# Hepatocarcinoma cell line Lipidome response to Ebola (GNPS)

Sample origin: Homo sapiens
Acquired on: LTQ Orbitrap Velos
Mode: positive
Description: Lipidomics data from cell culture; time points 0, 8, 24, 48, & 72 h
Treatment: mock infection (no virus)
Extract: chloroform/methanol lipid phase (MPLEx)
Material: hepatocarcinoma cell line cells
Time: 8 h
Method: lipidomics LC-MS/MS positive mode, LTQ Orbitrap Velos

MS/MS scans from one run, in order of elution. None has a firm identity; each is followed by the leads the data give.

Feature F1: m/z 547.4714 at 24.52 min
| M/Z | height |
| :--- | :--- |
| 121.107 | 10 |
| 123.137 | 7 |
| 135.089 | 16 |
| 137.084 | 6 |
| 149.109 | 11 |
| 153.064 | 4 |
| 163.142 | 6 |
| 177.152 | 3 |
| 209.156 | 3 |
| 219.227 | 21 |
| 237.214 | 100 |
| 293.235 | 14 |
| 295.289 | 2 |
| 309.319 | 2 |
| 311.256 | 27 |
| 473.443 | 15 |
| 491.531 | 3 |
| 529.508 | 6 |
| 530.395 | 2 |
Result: The ion is C35H63O4+. A better scan would help confirm this. Some main peaks are unassigned, so the spectrum may be mixed.

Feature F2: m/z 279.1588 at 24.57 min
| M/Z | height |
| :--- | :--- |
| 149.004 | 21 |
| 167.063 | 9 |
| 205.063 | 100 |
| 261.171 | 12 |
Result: The ion is C16H23O4+. A better scan would help confirm this. Some main peaks are unassigned, so the spectrum may be mixed.

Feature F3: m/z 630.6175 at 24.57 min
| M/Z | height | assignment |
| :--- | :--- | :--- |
| 252.269 | 13 | C17H34N+ |
| 264.269 | 100 | C18H34N+ |
| 282.280 | 20 | C18H36NO+ |
| 612.610 | 2 |  |
Result: A weak lead: Cer 42:2;O2, C42H81NO3, [M+H-H2O]+.

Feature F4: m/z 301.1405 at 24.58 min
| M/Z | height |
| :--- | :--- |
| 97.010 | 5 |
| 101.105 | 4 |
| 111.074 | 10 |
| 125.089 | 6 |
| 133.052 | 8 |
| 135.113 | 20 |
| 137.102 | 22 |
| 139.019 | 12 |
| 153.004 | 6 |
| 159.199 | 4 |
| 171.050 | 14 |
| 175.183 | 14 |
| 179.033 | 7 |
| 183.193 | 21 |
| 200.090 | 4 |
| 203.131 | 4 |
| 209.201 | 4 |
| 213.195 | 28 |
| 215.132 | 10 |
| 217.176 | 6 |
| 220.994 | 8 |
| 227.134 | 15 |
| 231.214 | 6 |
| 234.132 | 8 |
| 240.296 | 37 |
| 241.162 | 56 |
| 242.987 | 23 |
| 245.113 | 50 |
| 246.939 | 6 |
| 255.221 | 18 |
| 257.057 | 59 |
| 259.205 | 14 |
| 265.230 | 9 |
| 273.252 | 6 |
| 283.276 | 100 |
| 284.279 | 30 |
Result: Ion formula probably C16H22NaO4+. Some main peaks are unassigned, so the spectrum may be mixed.

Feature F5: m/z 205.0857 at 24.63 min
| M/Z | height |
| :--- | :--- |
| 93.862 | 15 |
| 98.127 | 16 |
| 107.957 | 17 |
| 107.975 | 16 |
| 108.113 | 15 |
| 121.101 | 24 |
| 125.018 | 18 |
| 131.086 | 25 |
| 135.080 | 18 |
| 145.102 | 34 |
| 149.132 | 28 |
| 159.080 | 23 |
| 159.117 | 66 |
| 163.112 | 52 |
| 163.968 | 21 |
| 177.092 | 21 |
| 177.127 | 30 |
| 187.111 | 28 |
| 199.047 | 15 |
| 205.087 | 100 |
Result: Ion formula probably C12H13O3+.

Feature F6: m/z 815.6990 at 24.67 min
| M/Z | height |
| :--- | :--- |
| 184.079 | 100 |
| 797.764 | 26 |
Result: The ion is C47H96N2O6P+. Some main peaks are unassigned, so the spectrum may be mixed.

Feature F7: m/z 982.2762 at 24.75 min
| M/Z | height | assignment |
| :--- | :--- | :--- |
| 221.139 | 7 | C10H21O5+ |
| 249.000 | 5 |  |
| 251.000 | 4 |  |
| 265.092 | 7 | C10H17O8+ |
| 267.046 | 14 |  |
| 269.021 | 6 |  |
| 281.094 | 85 |  |
| 282.089 | 32 | C17H14O4+• |
| 283.067 | 32 | C9H15O10+ |
| 285.039 | 4 |  |
| 295.114 | 4 |  |
| 299.080 | 23 | C16H13NO5+• |
| 300.071 | 8 | C12H14NO8+ |
| 301.054 | 8 |  |
| 325.039 | 7 |  |
| 327.077 | 6 |  |
| 341.057 | 34 | C7H17O15+ |
| 342.070 | 16 |  |
| 343.054 | 16 |  |
| 355.109 | 53 |  |
| 356.093 | 26 | C22H14NO4+ |
| 357.108 | 28 |  |
| 359.038 | 8 |  |
| 360.045 | 4 |  |
| 361.031 | 5 |  |
| 415.072 | 10 | C13H19O15+ |
| 416.088 | 6 | C9H22NO17+ |
| 417.071 | 7 |  |
| 429.168 | 100 |  |
| 430.157 | 59 | C15H28NO13+ |
| 431.123 | 71 | C21H21NO9+• |
| 503.192 | 67 | C26H31O10+ |
| 504.200 | 51 |  |
| 505.158 | 75 | C39H21O+ |
| 964.348 | 4 |  |
| 965.315 | 17 |  |
Result: Ion formula probably C43H52NO25+. A better scan would help confirm this.

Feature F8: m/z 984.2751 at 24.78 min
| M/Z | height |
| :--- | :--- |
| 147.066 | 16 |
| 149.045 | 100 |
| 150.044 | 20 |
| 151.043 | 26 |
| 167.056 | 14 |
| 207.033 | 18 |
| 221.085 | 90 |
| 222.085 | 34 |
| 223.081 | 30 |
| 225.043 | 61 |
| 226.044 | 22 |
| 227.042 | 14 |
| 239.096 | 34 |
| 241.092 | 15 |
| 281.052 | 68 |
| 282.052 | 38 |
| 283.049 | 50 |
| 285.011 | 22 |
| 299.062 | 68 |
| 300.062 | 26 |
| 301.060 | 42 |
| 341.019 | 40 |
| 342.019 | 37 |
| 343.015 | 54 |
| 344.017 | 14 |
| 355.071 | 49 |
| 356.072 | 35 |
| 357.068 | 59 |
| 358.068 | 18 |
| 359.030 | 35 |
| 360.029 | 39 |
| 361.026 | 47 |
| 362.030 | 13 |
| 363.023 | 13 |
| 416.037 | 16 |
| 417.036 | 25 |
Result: Low-mass fragments fit 149.045 C5H9O5+, 147.066 C6H11O4+.

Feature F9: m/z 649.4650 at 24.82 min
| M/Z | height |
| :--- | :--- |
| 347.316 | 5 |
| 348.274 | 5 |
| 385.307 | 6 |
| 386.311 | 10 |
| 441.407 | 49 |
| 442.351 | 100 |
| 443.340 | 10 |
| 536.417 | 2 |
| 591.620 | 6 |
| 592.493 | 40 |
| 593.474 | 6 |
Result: Ion formula probably C42H64O3P+. The selected precursor is its M+2 isotope peak.

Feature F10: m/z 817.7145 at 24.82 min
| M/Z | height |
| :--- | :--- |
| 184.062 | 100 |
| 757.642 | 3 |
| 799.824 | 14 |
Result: Ion formula probably C47H98N2O6P+. A better scan would help confirm this.

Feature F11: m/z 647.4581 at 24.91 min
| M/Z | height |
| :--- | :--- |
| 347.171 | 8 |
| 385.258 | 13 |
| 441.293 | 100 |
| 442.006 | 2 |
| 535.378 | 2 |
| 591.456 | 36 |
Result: Tentatively Irgafos 168, CC(C)(C)c1ccc(OP(Oc2ccc(C(C)(C)C)cc2C(C)(C)C)Oc2ccc(C(C)(C)C)cc2C(C)(C)C)c(C(C)(C)C)c1 (C42H63O3P, [M+H]+). A better scan would help confirm this.
Structure candidates for C42H63O3P [M+H]+, most likely first: Irgafos 168, CC(C)(C)c1ccc(OP(Oc2ccc(C(C)(C)C)cc2C(C)(C)C)Oc2ccc(C(C)(C)C)cc2C(C)(C)C)c(C(C)(C)C)c1 65% | other 35%

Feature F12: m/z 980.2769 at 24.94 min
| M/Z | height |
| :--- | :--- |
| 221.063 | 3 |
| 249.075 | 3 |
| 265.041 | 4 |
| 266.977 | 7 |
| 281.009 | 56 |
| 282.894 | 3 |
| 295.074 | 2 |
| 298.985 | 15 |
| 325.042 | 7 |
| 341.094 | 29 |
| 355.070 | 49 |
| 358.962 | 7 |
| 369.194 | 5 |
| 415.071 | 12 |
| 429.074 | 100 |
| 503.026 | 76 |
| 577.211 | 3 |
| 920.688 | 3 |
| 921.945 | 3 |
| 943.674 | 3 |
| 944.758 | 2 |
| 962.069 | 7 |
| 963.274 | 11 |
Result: Reads as siloxane background ion. A better scan would help confirm this.

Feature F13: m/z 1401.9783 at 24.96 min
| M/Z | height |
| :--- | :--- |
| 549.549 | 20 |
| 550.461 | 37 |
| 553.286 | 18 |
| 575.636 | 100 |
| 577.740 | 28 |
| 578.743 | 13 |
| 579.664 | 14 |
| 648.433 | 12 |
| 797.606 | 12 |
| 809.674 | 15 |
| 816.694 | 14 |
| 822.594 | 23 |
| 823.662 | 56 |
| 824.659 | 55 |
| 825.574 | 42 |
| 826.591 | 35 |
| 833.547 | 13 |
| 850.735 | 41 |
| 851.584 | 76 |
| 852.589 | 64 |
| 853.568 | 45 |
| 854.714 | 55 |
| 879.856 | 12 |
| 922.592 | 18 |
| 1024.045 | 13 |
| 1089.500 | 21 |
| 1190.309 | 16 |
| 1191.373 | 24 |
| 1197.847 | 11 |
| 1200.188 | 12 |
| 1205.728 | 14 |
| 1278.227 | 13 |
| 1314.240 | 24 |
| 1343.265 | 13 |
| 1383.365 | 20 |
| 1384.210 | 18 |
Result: Ion formula probably C77H143O17P2+. This ion alone may not settle the call. Some main peaks are unassigned, so the spectrum may be mixed.

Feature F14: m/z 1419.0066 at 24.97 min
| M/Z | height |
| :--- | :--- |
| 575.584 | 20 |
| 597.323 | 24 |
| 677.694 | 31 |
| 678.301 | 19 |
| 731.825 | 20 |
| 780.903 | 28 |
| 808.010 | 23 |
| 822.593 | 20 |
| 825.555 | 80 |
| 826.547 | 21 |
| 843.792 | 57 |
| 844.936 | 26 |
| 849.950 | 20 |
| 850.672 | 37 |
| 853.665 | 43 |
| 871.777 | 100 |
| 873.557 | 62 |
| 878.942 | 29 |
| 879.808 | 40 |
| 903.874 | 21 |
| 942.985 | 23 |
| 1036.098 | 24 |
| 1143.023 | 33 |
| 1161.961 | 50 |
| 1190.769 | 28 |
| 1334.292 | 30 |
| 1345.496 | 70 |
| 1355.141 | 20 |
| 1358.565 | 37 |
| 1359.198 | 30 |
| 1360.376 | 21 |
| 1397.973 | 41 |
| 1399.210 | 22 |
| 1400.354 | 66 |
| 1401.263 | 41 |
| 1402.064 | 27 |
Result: Ion formula probably C77H146NO17P2+. This ion alone may not settle the call. Some main peaks are unassigned, so the spectrum may be mixed.

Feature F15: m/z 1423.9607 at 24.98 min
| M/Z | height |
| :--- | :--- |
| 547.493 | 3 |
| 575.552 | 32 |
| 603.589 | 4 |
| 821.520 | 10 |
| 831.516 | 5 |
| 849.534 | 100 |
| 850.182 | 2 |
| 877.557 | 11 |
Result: Ion formula probably C77H142NaO17P2+. A better scan would help confirm this. Some main peaks are unassigned, so the spectrum may be mixed.

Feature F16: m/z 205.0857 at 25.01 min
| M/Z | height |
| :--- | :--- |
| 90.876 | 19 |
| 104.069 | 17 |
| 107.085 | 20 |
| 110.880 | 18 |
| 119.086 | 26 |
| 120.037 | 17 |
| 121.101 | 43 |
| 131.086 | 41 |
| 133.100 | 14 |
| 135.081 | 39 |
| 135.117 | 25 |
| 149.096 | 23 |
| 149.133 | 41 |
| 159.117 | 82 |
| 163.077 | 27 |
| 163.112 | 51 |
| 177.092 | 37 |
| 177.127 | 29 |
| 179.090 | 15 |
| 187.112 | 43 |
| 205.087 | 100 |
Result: Ion formula probably C12H13O3+. The call may need more than this one scan.
